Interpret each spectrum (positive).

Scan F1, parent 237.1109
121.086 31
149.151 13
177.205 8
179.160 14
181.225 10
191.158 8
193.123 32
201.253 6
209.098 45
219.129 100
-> Composition C13H17O4+; not identified further. This scan alone may not settle the call. Much of the strong signal is not assigned to this ion. Observed at 480 s.

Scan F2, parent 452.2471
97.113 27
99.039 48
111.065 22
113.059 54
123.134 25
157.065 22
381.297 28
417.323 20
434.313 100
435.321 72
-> By mass alone: 111.065 C4H7N4+. Observed at 458 s.

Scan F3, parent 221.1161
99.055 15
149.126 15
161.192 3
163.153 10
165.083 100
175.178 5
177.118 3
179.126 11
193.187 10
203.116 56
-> Ion formula probably C13H17O3+. This scan alone may not settle the call. Much of the strong signal is not assigned to this ion. Observed at 421 s.

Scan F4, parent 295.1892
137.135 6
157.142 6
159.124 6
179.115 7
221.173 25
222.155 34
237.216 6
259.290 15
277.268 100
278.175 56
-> Composition C17H27O4+; not identified further. This scan alone may not settle the call. Much of the strong signal is not assigned to this ion. Observed at 434 s.

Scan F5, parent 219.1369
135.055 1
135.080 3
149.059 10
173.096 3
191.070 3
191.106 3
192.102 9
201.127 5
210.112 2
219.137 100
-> Likely formula C14H18O2 ([M+H]+, ion C14H19O2+). Observed at 485 s.
Peak formulas, by exact mass: 219.137: C14H19O2+ precursor | 201.127: C14H17O+ (H2O lost) | 191.106: C12H15O2+ (C2H4 lost) | 173.096: C12H13O+ (C2H6O lost) | 149.059: C9H9O2+ (C5H10 lost) | 135.080: C9H11O+ (C5H8O lost)

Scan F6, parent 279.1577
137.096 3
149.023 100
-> Likely formula C16H22O4 ([M+H]+, ion C16H23O4+). Likely class: Benzene and substituted derivatives. Observed at 505 s.
Chance of each structure for C16H22O4 [M+H]+: 0.30 Dibutyl phthalate, CCCCOC(=O)c1ccccc1C(=O)OCCCC | 0.07 Diisobutyl phthalate, CC(C)COC(=O)c1ccccc1C(=O)OCC(C)C | 0.05 MEHP, CCCCC(CC)COC(=O)c1ccccc1C(=O)O | 0.58 none of these
Peak formulas, by exact mass: 149.023: C8H5O3+

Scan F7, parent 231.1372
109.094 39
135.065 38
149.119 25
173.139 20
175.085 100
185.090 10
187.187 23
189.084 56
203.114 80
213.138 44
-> Composition C15H19O2+; not identified further. This scan alone may not settle the call. Much of the strong signal is not assigned to this ion. Observed at 439 s.

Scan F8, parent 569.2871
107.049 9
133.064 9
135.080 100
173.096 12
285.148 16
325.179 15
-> [M+H]+ of C36H40O6; a weak lead is CC(C)(c1ccc(O)cc1)c1ccc(OCC(O)COc2ccc(C(C)(C)c3ccc(OCC4CO4)cc3)cc2)cc1 or something close to it. Likely class: Benzene and substituted derivatives. Observed at 441 s.
Chance of each structure for C36H40O6 [M+H]+: 0.30 CC1(C)c2ccc(cc2)OCC(O)COc2ccc(cc2)C(C)(C)c2ccc(cc2)OCC(O)COc2ccc1cc2 | 0.25 CC(C)(c1ccc(O)cc1)c1ccc(OCC(O)COc2ccc(C(C)(C)c3ccc(OCC4CO4)cc3)cc2)cc1 | 0.45 none of these
Peak formulas, by exact mass: 325.179: C21H25O3+ | 285.148: C18H21O3+ | 173.096: C12H13O+ | 135.080: C9H11O+ | 133.064: C9H9O+ | 107.049: C7H7O+

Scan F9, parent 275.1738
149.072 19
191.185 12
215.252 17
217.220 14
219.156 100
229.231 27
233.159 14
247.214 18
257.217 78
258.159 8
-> Ion formula probably C16H23N2O2+. This scan alone may not settle the call. Observed at 434 s.

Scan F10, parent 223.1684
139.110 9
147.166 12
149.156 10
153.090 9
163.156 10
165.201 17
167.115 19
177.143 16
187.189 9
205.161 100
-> Ion formula probably C14H23O2+. Observed at 463 s.

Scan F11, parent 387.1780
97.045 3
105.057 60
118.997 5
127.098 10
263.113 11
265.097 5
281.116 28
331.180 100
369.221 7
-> Ion formula probably C22H27O6+. This scan alone may not settle the call. Much of the strong signal is not assigned to this ion. Observed at 467 s.

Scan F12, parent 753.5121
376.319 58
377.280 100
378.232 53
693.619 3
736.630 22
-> Tentative formulas, best first: C40H74NaO11+, score 0.09. Observed at 492 s.

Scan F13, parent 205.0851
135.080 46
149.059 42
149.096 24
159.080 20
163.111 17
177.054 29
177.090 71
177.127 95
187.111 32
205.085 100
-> Ion formula probably C12H13O3+. Observed at 459 s.
Peak formulas, by exact mass: 205.085: C12H13O3+ precursor | 177.090: C11H13O2+ (CO lost) | 177.054: C10H9O3+ (C2H4 lost) | 159.080: C11H11O+ (CH2O2 lost) | 149.096: C10H13O+ (C2O2 lost) | 149.059: C9H9O2+ (C3H4O lost) | 135.080: C9H11O+ (C3H2O2 lost)

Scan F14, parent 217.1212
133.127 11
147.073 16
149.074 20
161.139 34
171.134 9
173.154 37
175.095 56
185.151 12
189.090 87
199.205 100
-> Composition C14H17O2+; not identified further. This scan alone may not settle the call. Much of the strong signal is not assigned to this ion. Observed at 483 s.

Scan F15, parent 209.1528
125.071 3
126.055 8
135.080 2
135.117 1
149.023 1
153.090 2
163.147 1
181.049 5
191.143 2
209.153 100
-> Likely formula C13H20O2 ([M+H]+, ion C13H21O2+). Observed at 476 s.

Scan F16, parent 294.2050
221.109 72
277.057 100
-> Ion formula probably C17H28NO3+. Much of the strong signal is not assigned to this ion. Observed at 467 s.

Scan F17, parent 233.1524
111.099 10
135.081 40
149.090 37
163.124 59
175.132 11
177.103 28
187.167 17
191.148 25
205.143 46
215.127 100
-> Composition C15H21O2+; not identified further. This scan alone may not settle the call. Much of the strong signal is not assigned to this ion. Observed at 481 s.

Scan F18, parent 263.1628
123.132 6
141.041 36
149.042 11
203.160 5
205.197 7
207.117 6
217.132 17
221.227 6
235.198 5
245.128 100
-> Composition C16H23O3+; not identified further. This scan alone may not settle the call. Much of the strong signal is not assigned to this ion. Observed at 474 s.

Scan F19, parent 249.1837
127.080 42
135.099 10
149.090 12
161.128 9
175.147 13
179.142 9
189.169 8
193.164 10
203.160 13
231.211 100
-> Ion formula probably C16H25O2+. This scan alone may not settle the call. Much of the strong signal is not assigned to this ion. Observed at 442 s.

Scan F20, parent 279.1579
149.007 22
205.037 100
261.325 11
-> Composition C16H23O4+; not identified further. This scan alone may not settle the call. Much of the strong signal is not assigned to this ion. Observed at 444 s.

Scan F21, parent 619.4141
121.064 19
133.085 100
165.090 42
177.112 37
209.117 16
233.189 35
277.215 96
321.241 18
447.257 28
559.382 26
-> Tentative formulas, best first: C31H59N2O10+, score 0.22. By mass alone: 133.085 C6H13O3+. Observed at 470 s.

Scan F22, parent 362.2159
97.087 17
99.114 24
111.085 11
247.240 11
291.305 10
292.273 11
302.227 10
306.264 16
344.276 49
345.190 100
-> Precursor loses NH3 to 345.190. Observed at 450 s.

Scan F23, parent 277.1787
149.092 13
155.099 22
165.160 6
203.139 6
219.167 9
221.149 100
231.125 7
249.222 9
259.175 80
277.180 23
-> Ion formula probably C17H25O3+. Much of the strong signal is not assigned to this ion. Observed at 469 s.

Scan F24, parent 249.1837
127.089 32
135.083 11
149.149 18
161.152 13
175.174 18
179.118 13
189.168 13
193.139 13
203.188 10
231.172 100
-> Ion formula probably C16H25O2+. Much of the strong signal is not assigned to this ion. Observed at 512 s.

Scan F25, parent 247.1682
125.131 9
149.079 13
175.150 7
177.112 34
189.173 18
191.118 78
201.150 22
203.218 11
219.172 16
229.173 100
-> Composition C16H23O2+; not identified further. This scan alone may not settle the call. Much of the strong signal is not assigned to this ion. Observed at 461 s.

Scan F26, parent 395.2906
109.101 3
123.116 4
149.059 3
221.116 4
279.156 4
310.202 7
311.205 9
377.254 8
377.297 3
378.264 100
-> Tentative formulas, best first: C22H39N2O4+, score 0.61. Precursor loses NH3 to 378.264. Observed at 469 s.

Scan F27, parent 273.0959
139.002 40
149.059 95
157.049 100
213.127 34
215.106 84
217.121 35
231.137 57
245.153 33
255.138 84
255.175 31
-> No confident match or formula. Observed at 438 s.

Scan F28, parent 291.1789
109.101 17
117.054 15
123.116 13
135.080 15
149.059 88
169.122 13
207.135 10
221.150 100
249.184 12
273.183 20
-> By mass alone: 169.122 C10H17O2+, 135.080 C9H11O+, 123.116 C9H15+, 117.054 C5H9O3+, 109.101 C8H13+. Observed at 508 s.

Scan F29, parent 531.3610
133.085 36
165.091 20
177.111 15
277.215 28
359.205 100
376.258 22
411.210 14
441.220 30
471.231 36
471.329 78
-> By mass alone: 133.085 C6H13O3+. Observed at 463 s.

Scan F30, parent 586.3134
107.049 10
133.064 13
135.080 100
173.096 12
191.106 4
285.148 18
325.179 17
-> Tentatively CC(C)(c1ccc(O)cc1)c1ccc(OCC(O)COc2ccc(C(C)(C)c3ccc(OCC4CO4)cc3)cc2)cc1 (C36H40O6, [M+NH4]+). Likely class: Benzene and substituted derivatives. Observed at 484 s.
Chance of each structure for C36H40O6 [M+NH4]+: 0.54 CC(C)(c1ccc(O)cc1)c1ccc(OCC(O)COc2ccc(C(C)(C)c3ccc(OCC4CO4)cc3)cc2)cc1 | 0.12 CC1(C)c2ccc(cc2)OCC(O)COc2ccc(cc2)C(C)(C)c2ccc(cc2)OCC(O)COc2ccc1cc2 | 0.34 none of these
Peak formulas, by exact mass: 325.179: C21H25O3+ | 285.148: C18H21O3+ | 173.096: C12H13O+ | 135.080: C9H11O+ | 133.064: C9H9O+ | 107.049: C7H7O+

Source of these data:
Source: Homo sapiens
Instrument: LTQ Orbitrap Velos
Sample metadata: method: lipidomics, positive mode, HSS T3 column, LTQ Orbitrap Velos; treatment: icMERS-CoV infection; time: 0 h; material: primary human microvascular endothelial cells; extract: MPLEx chloroform phase (lipids)
Data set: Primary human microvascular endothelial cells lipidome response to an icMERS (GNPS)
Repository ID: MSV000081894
